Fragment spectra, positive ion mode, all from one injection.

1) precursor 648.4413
313.2019 = 8, 371.2381 = 9, 389.2489 = 18, 409.2694 = 11 "C25H38NaO3+", 438.2790 = 7 "C26H41NNaOS+", 438.7900 = 13, 447.2907 = 9, 467.3161 = 11 "C28H46NNaOS+•",
496.3310 = 11, 496.8207 = 6, 563.3874 = 12 "C35H56NaO2S+ (C4H7NO lost)", 621.4241 = 8, 632.4243 = 13 "C39H61NaO3S+•", 645.4537 = 10, 648.4410 = 999 "C39H63NNaO3S+ precursor"
Interpretation: Tentative composition C39H63NNaO3S+. A better scan would help confirm this. (p = 0.58). Observed at 11.4 min.

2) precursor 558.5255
81.0703 = 111 "C6H9+", 95.0864 = 194 "C7H11+", 107.0862 = 75 "C8H11+", 109.1009 = 104 "C8H13+", 119.0857 = 60 "C9H11+", 123.1124 = 65, 131.0861 = 216 "C10H11+", 133.0999 = 113,
145.1006 = 140 "C11H13+", 147.1152 = 88, 159.1175 = 140 "C12H15+", 160.1216 = 61, 173.1306 = 84, 175.1499 = 60, 179.1783 = 106 "C13H23+", 187.1494 = 85 "C14H19+",
231.2112 = 94 "C17H27+", 245.2240 = 83, 257.2281 = 667 "C19H29+", 258.2284 = 59, 274.2535 = 999 "C19H32N+", 275.2471 = 246, 284.2944 = 593 "C18H38NO+", 285.2957 = 122,
292.2636 = 313 "C19H34NO+", 293.2684 = 78, 380.3564 = 120, 558.5308 = 190 "C37H68NO2+ precursor"
Interpretation: Tentatively the lipid Cer 37:3;O2 (C37H69NO3, [M+H-H2O]+). (p = 0.58). Observed at 11.5 min.

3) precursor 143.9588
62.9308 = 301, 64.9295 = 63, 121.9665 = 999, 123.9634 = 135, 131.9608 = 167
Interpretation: Likely inorganic or metal-containing ion. (p = 0.80). Observed at 11.6 min.

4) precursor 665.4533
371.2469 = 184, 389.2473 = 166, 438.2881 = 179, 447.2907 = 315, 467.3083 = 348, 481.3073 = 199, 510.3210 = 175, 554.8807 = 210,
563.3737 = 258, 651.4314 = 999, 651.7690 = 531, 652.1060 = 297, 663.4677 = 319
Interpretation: Tentative composition C42H64O4P+. The selected precursor is its M+2 isotope peak. Observed at 11.7 min.

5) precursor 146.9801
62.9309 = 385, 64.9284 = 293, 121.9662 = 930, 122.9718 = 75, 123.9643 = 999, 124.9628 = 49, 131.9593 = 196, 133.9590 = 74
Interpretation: Likely inorganic or metal-containing ion. (p = 0.80). Observed at 11.8 min.

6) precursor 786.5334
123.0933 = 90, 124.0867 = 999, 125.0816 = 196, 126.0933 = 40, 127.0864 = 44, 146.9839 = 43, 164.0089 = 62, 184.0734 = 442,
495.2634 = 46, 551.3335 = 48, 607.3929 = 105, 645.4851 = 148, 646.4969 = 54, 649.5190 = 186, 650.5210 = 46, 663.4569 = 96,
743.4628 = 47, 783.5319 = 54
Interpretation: Tentative composition C42H77NO10P+. A better scan would help confirm this. Observed at 11.9 min.

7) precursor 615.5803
105.0680 = 14, 123.1140 = 20, 145.1011 = 24 "C11H13+", 159.1169 = 18 "C12H15+", 243.2116 = 23 "C18H27+", 260.2385 = 332 "C18H30N+", 261.2417 = 55, 278.2487 = 56 "C18H32NO+",
279.2436 = 18 "C17H31N2O+", 338.3456 = 29, 339.3421 = 17, 434.4067 = 23, 580.5591 = 18, 598.5619 = 40, 599.5695 = 26, 612.3942 = 15,
615.5805 = 999 "C38H76N2NaO2+ precursor"
Interpretation: Tentative composition C38H76N2NaO2+. A better scan would help confirm this. (p = 0.69). Observed at 11.9 min.
Chance of each structure for C38H76N2O2 [M+Na]+: CCCCCCCCCCCCCCCCCC(=O)NCCNC(=O)CCCCCCCCCCCCCCCCC 0.22 | other 0.78

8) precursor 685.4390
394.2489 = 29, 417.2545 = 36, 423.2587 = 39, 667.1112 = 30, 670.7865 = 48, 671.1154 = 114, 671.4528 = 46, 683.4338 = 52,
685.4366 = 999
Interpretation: Ion formula C42H63NaO4P+; adduct and structure open. Another ion of the same compound would help confirm this. Observed at 11.9 min.

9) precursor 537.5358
281.2946 = 149 "C18H37N2+", 282.2797 = 999 "C18H36NO+", 283.2833 = 201, 299.3064 = 232 "C18H39N2O+", 300.3085 = 50, 535.3239 = 46, 537.5369 = 48 "C34H69N2O2+ precursor"
Interpretation: [M+H]+ of C34H68N2O2; a weak lead is N-[2-(hexadecanoylamino)ethyl]hexadecanamide, CCCCCCCCCCCCCCCC(=O)NCCNC(=O)CCCCCCCCCCCCCCC or something close to it. Class: Fatty Acyls. (p = 0.68). Observed at 12.0 min.
Chance of each structure for C34H68N2O2 [M+H]+: N-[2-(hexadecanoylamino)ethyl]hexadecanamide, CCCCCCCCCCCCCCCC(=O)NCCNC(=O)CCCCCCCCCCCCCCC 0.68 | other 0.32

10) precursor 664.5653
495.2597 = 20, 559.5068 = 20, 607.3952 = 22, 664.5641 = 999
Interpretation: Ion formula C42H75NNaO3+; adduct and structure open. Another ion of the same compound would help confirm this. Observed at 12.0 min.

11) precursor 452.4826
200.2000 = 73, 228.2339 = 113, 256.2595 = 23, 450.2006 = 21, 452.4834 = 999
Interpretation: Ion formula C30H62NO+; adduct and structure open. A better scan would help confirm this. Observed at 12.1 min.

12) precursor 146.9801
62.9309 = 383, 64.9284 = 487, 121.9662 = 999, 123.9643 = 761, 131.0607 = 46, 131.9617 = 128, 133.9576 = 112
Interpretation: Likely inorganic or metal-containing ion. (p = 0.80). Observed at 12.4 min.

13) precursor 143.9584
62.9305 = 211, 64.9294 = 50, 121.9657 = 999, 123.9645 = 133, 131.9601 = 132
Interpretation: Likely inorganic or metal-containing ion. (p = 0.80). Observed at 12.4 min.

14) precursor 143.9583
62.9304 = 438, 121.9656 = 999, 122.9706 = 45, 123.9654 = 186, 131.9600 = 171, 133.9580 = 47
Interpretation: Likely inorganic or metal-containing ion. (p = 0.80). Observed at 12.7 min.

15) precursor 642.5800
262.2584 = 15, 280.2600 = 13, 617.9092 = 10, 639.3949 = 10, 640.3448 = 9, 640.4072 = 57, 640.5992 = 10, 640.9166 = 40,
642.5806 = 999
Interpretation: Ion formula C40H77NNaO3+; adduct and structure open. Another ion of the same compound would help confirm this. Observed at 13.0 min.

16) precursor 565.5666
281.2917 = 144, 282.2795 = 999 "C18H36NO+", 283.2821 = 167, 299.3042 = 201 "C18H39N2O+", 300.3095 = 44, 309.3246 = 172 "C20H41N2+", 310.3102 = 905 "C20H40NO+", 311.3128 = 200,
327.3368 = 248 "C20H43N2O+", 565.5599 = 110
Interpretation: [M+H]+ of C36H72N2O2; a weak lead is N-[2-(hexadecanoylamino)ethyl]octadecanamide, CCCCCCCCCCCCCCCCCC(=O)NCCNC(=O)CCCCCCCCCCCCCCC or something close to it. Class: Fatty Acyls. (p = 0.56). Observed at 13.1 min.
Chance of each structure for C36H72N2O2 [M+H]+: N-[2-(hexadecanoylamino)ethyl]octadecanamide, CCCCCCCCCCCCCCCCCC(=O)NCCNC(=O)CCCCCCCCCCCCCCC 0.56 | other 0.44

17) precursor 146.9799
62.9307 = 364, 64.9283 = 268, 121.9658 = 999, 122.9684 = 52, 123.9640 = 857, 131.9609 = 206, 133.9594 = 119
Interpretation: Likely inorganic or metal-containing ion. (p = 0.80). Observed at 13.1 min.

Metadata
Source given for the study: food metagenome
MS platform: maXis
Method: C18 RP-UHPLC, Bruker maXis Impact Q-TOF, positive mode LC-MS/MS
Extract: ethanol
Material: food and beverage
Project: Global Foodomics dataset 3500
Repository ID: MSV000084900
